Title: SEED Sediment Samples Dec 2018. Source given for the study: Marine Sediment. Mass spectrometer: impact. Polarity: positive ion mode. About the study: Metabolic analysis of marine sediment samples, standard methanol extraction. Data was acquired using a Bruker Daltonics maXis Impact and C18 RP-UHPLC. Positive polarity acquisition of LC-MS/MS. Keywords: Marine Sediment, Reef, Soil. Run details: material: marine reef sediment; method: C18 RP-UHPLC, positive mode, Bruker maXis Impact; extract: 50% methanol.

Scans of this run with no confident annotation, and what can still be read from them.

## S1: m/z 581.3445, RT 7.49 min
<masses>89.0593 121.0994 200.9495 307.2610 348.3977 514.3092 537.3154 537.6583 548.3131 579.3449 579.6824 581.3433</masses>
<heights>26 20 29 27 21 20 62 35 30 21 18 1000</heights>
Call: Ion formula probably C33H50NaO7+. This scan alone may not settle the call.

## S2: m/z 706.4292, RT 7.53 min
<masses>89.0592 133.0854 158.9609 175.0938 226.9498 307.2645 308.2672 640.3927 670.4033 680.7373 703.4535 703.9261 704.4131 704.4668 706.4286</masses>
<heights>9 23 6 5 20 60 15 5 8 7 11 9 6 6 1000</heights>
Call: Low-mass fragments fit 133.0854 C6H13O3+, 89.0592 C4H9O2+. Formula: undetermined. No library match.

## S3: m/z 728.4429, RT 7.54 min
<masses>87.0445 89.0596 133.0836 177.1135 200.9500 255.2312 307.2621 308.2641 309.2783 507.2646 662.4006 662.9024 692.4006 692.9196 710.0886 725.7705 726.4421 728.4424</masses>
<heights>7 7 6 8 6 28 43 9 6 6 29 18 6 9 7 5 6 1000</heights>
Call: Low-mass fragments fit 89.0596 C4H9O2+, 87.0445 C4H7O2+. Formula: undetermined. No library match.

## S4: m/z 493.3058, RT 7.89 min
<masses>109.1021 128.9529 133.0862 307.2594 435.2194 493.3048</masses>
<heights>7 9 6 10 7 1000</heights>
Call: Ion formula probably C30H41N2O4+. This scan alone may not settle the call.

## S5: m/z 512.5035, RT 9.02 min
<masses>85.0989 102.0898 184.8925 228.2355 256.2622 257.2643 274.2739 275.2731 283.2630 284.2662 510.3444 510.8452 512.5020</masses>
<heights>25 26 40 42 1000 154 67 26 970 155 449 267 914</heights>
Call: Ion formula C32H66NO3+; adduct and structure open. This scan alone may not settle the call.
Fragment ions: 512.5020 C32H66NO3+ (precursor); 283.2630 C18H35O2+; 274.2739 C16H36NO2+; 256.2622 C16H34NO+

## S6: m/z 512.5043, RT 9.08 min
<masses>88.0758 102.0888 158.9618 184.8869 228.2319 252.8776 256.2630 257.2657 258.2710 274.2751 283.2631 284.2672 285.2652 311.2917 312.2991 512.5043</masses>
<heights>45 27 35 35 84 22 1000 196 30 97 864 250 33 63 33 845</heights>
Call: Ion formula C32H66NO3+; adduct and structure open. This scan alone may not settle the call.
Fragment ions: 512.5043 C32H66NO3+ (precursor); 283.2631 C18H35O2+; 256.2630 C16H34NO+; 228.2319 C14H30NO+; 88.0758 C4H10NO+

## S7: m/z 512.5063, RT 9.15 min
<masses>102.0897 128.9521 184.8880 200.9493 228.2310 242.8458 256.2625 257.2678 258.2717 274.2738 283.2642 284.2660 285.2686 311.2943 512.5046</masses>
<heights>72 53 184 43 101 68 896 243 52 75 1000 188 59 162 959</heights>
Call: Ion formula probably C32H66NO3+. This scan alone may not settle the call.

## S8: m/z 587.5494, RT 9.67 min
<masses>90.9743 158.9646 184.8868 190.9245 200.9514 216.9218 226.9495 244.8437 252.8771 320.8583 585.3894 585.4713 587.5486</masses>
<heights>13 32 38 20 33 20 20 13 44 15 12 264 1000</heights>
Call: Likely inorganic or metal-containing ion.

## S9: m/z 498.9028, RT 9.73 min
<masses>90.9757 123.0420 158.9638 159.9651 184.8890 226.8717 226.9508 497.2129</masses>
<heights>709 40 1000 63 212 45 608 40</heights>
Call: Reads as salt cluster ion (C7H3O10F6Na6+).

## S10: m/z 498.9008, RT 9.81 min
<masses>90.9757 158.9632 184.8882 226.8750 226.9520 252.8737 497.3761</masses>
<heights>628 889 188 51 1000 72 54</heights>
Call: Reads as salt cluster ion (C7H3O10F6Na6+).

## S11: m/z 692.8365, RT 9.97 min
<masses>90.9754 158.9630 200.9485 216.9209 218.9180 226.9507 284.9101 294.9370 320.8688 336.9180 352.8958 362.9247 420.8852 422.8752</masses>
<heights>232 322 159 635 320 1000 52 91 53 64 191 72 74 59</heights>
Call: Likely inorganic or metal-containing ion.

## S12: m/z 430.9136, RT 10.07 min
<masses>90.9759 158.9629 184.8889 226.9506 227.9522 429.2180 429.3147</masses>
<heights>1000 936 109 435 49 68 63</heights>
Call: Reads as salt cluster ion (C6H6O12Na7+).

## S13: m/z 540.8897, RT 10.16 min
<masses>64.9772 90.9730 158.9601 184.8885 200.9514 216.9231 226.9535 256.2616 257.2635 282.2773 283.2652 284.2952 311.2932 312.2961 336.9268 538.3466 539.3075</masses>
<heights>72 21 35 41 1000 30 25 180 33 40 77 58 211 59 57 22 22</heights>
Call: Likely inorganic or metal-containing ion.

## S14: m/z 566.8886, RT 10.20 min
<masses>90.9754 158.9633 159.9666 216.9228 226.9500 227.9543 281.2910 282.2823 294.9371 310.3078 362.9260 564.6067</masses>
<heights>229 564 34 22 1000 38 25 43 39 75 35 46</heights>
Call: Likely inorganic or metal-containing ion.

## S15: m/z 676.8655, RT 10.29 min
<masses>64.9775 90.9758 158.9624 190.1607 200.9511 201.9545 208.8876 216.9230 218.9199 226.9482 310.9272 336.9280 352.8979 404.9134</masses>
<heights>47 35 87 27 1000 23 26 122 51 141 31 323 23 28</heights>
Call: Likely inorganic or metal-containing ion.
